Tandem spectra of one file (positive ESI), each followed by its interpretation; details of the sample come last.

spec = Spectrum(spectrum="S1", prec_mz=326.1605, precursor_charge="1+", mz_values=[307.2267, 296.2937, 174.9919, 165.1273, 119.9936, 119.0491, 98.9844, 95.0859, 88.0219, 57.0706], intensity_values=[41, 48, 60, 59, 110, 48, 701, 46, 999, 48], annotation=["", "", "", "C11H17O+", "C3H6NS2+", "C8H7O+", "", "C7H11+", "C3H6NS+", "C4H9+"])
Assignment: Likely formula C17H27NOS2 ([M+H]+, ion C17H28NOS2+). (p = 0.81). RT 2776 s.
Candidates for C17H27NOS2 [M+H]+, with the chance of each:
  CN(C)C(=S)Sc1cc(C(C)(C)C)c(O)c(C(C)(C)C)c1 (0.44)
  CC1=C(C=CC(=O)CCSC(=S)N(C)C)C(C)(C)CCC1 (0.09)
  something else (0.47)

spec = Spectrum(spectrum="S2", prec_mz=249.1121, precursor_charge="1+", mz_values=[209.1530, 193.1222, 163.0277, 161.0958, 119.0492, 105.0700, 98.9844, 95.0495, 84.9601, 57.0706], intensity_values=[179, 495, 253, 906, 855, 178, 999, 744, 265, 233], annotation=["", "C12H17O2+ loss of C2O2", "", "C11H13O+ loss of C3H4O3", "C8H7O+", "C8H9+", "", "C6H7O+", "", "C4H9+"])
Assignment: Likely formula C14H16O4 ([M+H]+, ion C14H17O4+). (p = 0.72). RT 2766 s.

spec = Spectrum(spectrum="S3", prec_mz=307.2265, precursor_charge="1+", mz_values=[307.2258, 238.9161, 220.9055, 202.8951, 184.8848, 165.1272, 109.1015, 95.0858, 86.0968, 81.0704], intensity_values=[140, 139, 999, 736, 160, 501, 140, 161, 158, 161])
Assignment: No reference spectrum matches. No formula scored well. By mass alone: 165.1272 C11H17O+, 109.1015 C8H13+, 95.0858 C7H11+, 86.0968 C5H12N+, 81.0704 C6H9+. Commonly read as 86.0968 (leucine or isoleucine immonium), though other structures fit. RT 2773 s.

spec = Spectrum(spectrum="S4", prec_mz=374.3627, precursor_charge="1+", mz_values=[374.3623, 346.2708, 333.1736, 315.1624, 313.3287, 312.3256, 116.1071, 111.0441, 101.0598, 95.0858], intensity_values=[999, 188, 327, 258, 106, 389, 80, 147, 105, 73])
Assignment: Tentative composition C22H48NO3+. RT 2779 s.

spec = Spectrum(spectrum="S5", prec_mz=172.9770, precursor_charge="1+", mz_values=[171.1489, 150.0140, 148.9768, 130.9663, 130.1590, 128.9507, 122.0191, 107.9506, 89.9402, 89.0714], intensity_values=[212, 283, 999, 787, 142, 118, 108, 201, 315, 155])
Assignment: Reads as inorganic or metal-containing ion. (p = 0.80). RT 2786 s.

spec = Spectrum(spectrum="S6", prec_mz=414.2271, precursor_charge="1+", mz_values=[412.3193, 351.1831, 333.1730, 315.1633, 133.0856, 121.0648, 119.0856, 105.0702, 89.0601, 81.0701], intensity_values=[147, 138, 999, 519, 139, 161, 200, 802, 261, 138], annotation=["", "C22H25NO3+•", "C22H23NO2+•", "", "", "C8H9O+", "C9H11+", "C8H9+", "", "C6H9+"])
Assignment: Tentative composition C24H32NO5+. (p = 0.63). RT 2767 s.

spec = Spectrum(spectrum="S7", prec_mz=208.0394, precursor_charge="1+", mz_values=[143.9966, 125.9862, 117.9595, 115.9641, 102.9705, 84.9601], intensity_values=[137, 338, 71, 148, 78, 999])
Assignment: Reads as calcium adduct ion (CaC7H10N3O2+). (p = 0.80). RT 2771 s.

spec = Spectrum(spectrum="S8", prec_mz=232.2270, precursor_charge="1+", mz_values=[232.2272, 186.1849, 174.1277, 172.1693, 149.9526, 128.1433, 105.9632, 105.0701, 105.0339, 100.1125], intensity_values=[178, 407, 106, 196, 128, 479, 142, 999, 160, 262], annotation=["C13H30NO2+ precursor", "C11H24NO+ loss of C2H6O", "", "C10H22NO+ loss of C3H8O", "", "C8H18N+", "", "", "", "C6H14N+"])
Assignment: Tentative composition C13H30NO2+. (p = 0.79). RT 2769 s.

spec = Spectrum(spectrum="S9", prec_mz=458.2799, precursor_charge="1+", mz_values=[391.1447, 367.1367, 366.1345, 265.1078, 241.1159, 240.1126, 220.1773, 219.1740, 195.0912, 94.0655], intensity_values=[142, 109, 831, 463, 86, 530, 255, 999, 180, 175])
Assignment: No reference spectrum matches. No formula scored well. By mass alone: 94.0655 C6H8N+. RT 2774 s.

spec = Spectrum(spectrum="S10", prec_mz=334.2738, precursor_charge="1+", mz_values=[236.2003, 182.1538, 165.1272, 114.0915, 107.0857, 95.0858, 88.0220, 81.0703, 72.0449, 71.0861], intensity_values=[232, 205, 999, 168, 166, 263, 146, 244, 321, 208], annotation=["C15H26NO+ loss of C6H10O", "C11H20NO+", "C11H17O+", "C6H12NO+", "C8H11+", "C7H11+", "", "C6H9+", "C3H6NO+", "C5H11+"])
Assignment: Tentative composition C21H36NO2+. (p = 0.63). RT 2781 s.

spec = Spectrum(spectrum="S11", prec_mz=261.2215, precursor_charge="1+", mz_values=[261.2206, 204.1380, 149.1322, 149.0233, 135.1167, 121.1011, 95.0857, 93.0701, 81.0703, 57.0706], intensity_values=[876, 999, 480, 436, 429, 565, 601, 432, 552, 409], annotation=["C18H29O+ precursor", "", "C11H17+", "", "C10H15+", "C9H13+", "C7H11+", "C7H9+", "C6H9+", "C4H9+"])
Assignment: Ion formula C18H29O+; adduct and structure open. (p = 1.00). RT 2781 s.

spec = Spectrum(spectrum="S12", prec_mz=228.1957, precursor_charge="1+", mz_values=[163.9645, 117.9599, 116.9519, 109.1014, 105.9428, 99.0808, 95.0859, 83.0860, 81.0704, 57.0706], intensity_values=[634, 371, 623, 720, 605, 711, 999, 495, 464, 521], annotation=["", "", "", "C8H13+", "", "C6H11O+", "C7H11+", "C6H11+", "C6H9+", "C4H9+"])
Assignment: [M+H]+ of C13H25NO2; a weak lead is 1-(heptan-2-ylamino)cyclopentane-1-carboxylic acid, CCCCCC(C)NC1(C(=O)O)CCCC1 or something close to it. (p = 0.58). RT 2774 s.
Candidates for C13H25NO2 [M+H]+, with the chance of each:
  1-(heptan-2-ylamino)cyclopentane-1-carboxylic acid, CCCCCC(C)NC1(C(=O)O)CCCC1 (0.43)
  something else (0.57)

spec = Spectrum(spectrum="S13", prec_mz=424.3633, precursor_charge="1+", mz_values=[315.0518, 239.1480, 219.1740, 133.0860, 95.0860, 89.0601, 85.1016, 81.0703, 71.0862, 57.0706], intensity_values=[107, 94, 83, 489, 98, 999, 100, 123, 179, 159], annotation=["", "", "C15H23O+", "", "C7H11+", "", "C6H13+", "C6H9+", "C5H11+", "C4H9+"])
Assignment: [M+NH4]+ of C22H46O6; a weak lead is Laureth-5, CCCCCCCCCCCCOCCOCCOCCOCCOCCO or something close to it. (p = 0.51). RT 2785 s.
Candidates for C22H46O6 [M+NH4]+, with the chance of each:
  Laureth-5, CCCCCCCCCCCCOCCOCCOCCOCCOCCO (0.51)
  something else (0.49)

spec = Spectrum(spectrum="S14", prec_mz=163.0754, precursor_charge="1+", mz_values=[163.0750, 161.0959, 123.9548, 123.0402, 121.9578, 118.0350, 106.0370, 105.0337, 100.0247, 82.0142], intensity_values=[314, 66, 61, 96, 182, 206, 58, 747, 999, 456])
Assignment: Ion formula C10H11O2+; adduct and structure open. Much of the strong signal is not assigned to this ion. RT 2769 s.

spec = Spectrum(spectrum="S15", prec_mz=556.4421, precursor_charge="1+", mz_values=[340.1550, 219.1742, 177.1119, 133.0858, 89.0601, 87.0443, 85.1013, 73.0652, 71.0859, 57.0704], intensity_values=[69, 256, 102, 579, 999, 75, 86, 59, 85, 137], annotation=["", "C15H23O+", "C8H17O4+", "C6H13O3+", "C4H9O2+", "C4H7O2+", "C6H13+", "C4H9O+", "C5H11+", "C4H9+"])
Assignment: [M+NH4]+ of C28H58O9; a weak lead is Octaethylene glycol monododecyl ether, CCCCCCCCCCCCOCCOCCOCCOCCOCCOCCOCCOCCO or something close to it. (p = 0.53). RT 2769 s.
Candidates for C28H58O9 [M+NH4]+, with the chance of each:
  Octaethylene glycol monododecyl ether, CCCCCCCCCCCCOCCOCCOCCOCCOCCOCCOCCOCCO (0.42)
  something else (0.58)

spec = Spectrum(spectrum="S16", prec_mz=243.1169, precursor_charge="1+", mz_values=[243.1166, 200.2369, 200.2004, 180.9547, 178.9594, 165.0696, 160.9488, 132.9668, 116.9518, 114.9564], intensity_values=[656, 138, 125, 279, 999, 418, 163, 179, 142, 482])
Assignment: Tentative composition C19H15+. This spectrum alone may not be enough to confirm it. Much of the strong signal is not assigned to this ion. RT 2785 s.

spec = Spectrum(spectrum="S17", prec_mz=253.1797, precursor_charge="1+", mz_values=[251.1640, 212.1178, 197.1169, 195.0914, 179.1068, 141.0544, 118.0651, 98.9845, 95.0859, 57.0706], intensity_values=[207, 470, 999, 151, 165, 565, 269, 438, 139, 822], annotation=["", "", "C11H17O3+ loss of C4H8", "", "C11H15O2+ loss of C4H10O", "C7H9O3+", "", "", "C7H11+", "C4H9+"])
Assignment: Likely formula C15H24O3 ([M+H]+, ion C15H25O3+). (p = 0.75). RT 2774 s.

spec = Spectrum(spectrum="S18", prec_mz=472.2954, precursor_charge="1+", mz_values=[405.1604, 261.1674, 260.1641, 254.1281, 220.1772, 219.1741, 212.1179, 195.0915, 190.1221, 118.0648], intensity_values=[92, 91, 474, 235, 138, 999, 641, 121, 94, 120], annotation=["", "", "C16H22NO2+", "C15H16N3O+", "", "C15H23O+", "C13H14N3+", "C13H11N2+", "C12H16NO+", "C8H8N+"])
Assignment: Likely formula C30H37N3O2 ([M+H]+, ion C30H38N3O2+). Likely class: Benzene and substituted derivatives. (p = 0.88). RT 2779 s.
Candidates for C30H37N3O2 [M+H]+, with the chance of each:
  CC(C)(C)c1cc(CCC(=O)NC(=Nc2ccccc2)Nc2ccccc2)cc(C(C)(C)C)c1O (in silico) (0.19)
  something else (0.81)

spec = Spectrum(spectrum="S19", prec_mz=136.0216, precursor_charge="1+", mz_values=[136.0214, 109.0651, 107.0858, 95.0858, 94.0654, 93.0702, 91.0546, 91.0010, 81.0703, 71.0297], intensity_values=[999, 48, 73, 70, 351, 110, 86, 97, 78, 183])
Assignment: Tentative composition C7H6NS+. This spectrum alone may not be enough to confirm it. RT 2766 s.

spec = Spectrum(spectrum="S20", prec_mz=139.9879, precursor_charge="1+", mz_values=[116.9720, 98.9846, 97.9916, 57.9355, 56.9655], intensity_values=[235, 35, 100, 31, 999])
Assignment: Reads as inorganic or metal-containing ion. (p = 0.80). RT 2767 s.

spec = Spectrum(spectrum="S21", prec_mz=313.2733, precursor_charge="1+", mz_values=[267.9289, 109.1014, 95.0859, 85.1017, 84.9602, 83.0861, 81.0704, 71.0861, 69.0705, 57.0706], intensity_values=[343, 329, 542, 508, 359, 314, 428, 661, 290, 999], annotation=["", "C8H13+", "C7H11+", "C6H13+", "", "C6H11+", "C6H9+", "C5H11+", "C5H9+", "C4H9+"])
Assignment: Probably MG 16:0, C19H38O4, as [M+H-H2O]+. (p = 0.87). RT 2786 s.

spec = Spectrum(spectrum="S22", prec_mz=357.3473, precursor_charge="1+", mz_values=[297.2975, 296.2943, 256.2635, 220.1773, 219.1740, 129.0910, 119.0493], intensity_values=[238, 999, 40, 91, 126, 38, 39], annotation=["", "C19H38NO+ loss of C2H7NO", "C16H34NO+", "", "", "", ""])
Assignment: Tentative composition C21H45N2O2+. (p = 0.63). RT 2773 s.
Candidates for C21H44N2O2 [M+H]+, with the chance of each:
  3-(hexadecanoylamino)-N,N-dimethylpropan-1-amine oxide, CCCCCCCCCCCCCCCC(=O)NCCC[N+](C)(C)[O-] (0.18)
  something else (0.82)

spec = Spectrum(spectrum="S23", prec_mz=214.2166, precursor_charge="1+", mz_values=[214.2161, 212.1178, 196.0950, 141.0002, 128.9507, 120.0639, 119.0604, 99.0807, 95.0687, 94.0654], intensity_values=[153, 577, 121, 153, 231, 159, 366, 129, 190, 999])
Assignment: Tentative composition C13H28NO+. RT 2771 s.

spec = Spectrum(spectrum="S24", prec_mz=190.0498, precursor_charge="1+", mz_values=[167.9632, 150.0264, 149.9526, 149.0231, 128.0192, 105.9631], intensity_values=[39, 97, 103, 999, 59, 300], annotation=["", "", "", "C8H5O3+ loss of C2H3N", "", ""])
Assignment: Tentative composition C10H8NO3+. (p = 0.53). RT 2780 s.

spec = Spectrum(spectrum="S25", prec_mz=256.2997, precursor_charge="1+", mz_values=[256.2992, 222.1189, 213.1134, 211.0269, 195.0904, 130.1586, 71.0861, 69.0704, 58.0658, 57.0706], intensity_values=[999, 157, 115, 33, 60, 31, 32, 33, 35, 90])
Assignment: Tentative composition C17H38N+. RT 2777 s.

spec = Spectrum(spectrum="S26", prec_mz=386.1964, precursor_charge="1+", mz_values=[219.1743, 121.0649, 119.0493, 109.1012, 106.0734, 105.0701, 95.0859, 93.0702, 83.0494, 57.0704], intensity_values=[52, 171, 117, 44, 95, 999, 68, 56, 44, 44], annotation=["C15H23O+", "C8H9O+", "C8H7O+", "C8H13+", "", "C8H9+", "C7H11+", "C7H9+", "C5H7O+", "C4H9+"])
Assignment: Likely formula C22H24O5 ([M+NH4]+, ion C22H28NO5+). (p = 0.72). RT 2776 s.
Candidates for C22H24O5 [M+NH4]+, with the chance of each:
  Cc1ccc(C2OCC3OC4COC(c5ccc(C)cc5)OC4C3O2)cc1 (in silico) (0.12)
  something else (0.88)

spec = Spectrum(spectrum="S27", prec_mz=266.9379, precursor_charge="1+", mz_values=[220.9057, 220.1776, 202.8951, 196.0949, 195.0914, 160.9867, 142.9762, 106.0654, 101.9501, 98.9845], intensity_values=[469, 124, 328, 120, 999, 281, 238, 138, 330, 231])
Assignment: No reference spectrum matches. No formula scored well. RT 2768 s.

spec = Spectrum(spectrum="S28", prec_mz=371.1980, precursor_charge="1+", mz_values=[316.1381, 315.1348, 259.0724, 231.0776, 175.0152, 121.0648, 116.1071, 105.0701, 85.0652, 57.0706], intensity_values=[163, 999, 206, 229, 655, 127, 160, 182, 131, 142], annotation=["", "C17H19N2O4+ loss of C4H8", "C13H11N2O4+", "C12H11N2O3+", "", "C8H9O+", "C6H14NO+", "C8H9+", "C5H9O+", "C4H9+"])
Assignment: Tentative composition C21H27N2O4+. (p = 0.74). RT 2781 s.

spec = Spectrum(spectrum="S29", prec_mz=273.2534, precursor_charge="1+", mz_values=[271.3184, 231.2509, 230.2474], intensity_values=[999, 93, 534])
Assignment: Tentative composition C15H33N2O2+. This ion alone may not settle the call. Much of the strong signal is not assigned to this ion. RT 2772 s.

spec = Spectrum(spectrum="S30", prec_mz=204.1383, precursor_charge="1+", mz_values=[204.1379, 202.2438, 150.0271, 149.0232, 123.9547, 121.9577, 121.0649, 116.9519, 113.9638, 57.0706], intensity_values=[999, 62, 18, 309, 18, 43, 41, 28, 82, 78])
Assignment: Tentative composition C13H18NO+. RT 2782 s.

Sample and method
Species: Nelumbo nucifera
Acquired on: Q Exactive
Study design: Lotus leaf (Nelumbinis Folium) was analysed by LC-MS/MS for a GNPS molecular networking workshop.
Sample metadata: method: Q Exactive; material: leaf
Title: Workshop molecular network
